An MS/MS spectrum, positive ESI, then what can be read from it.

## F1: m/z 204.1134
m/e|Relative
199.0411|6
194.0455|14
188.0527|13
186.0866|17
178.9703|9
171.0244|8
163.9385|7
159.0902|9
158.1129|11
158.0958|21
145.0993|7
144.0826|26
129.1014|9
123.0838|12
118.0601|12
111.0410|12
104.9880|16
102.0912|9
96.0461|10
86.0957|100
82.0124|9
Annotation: C11H14N3O+; most likely C11H13N3O as [M+H]+. No structure assigned. It comes off at 0.5 min.

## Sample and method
Sample origin: Homo sapiens
Acquired on: maXis impact HD
Preparation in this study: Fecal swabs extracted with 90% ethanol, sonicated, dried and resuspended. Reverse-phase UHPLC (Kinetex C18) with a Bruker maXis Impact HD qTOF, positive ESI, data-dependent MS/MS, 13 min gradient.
Material: stool (fecal swab)
Extract: 90% ethanol-water
Method: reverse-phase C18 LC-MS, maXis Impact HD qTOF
Study: American Gut Phase 1 - Metabolomics
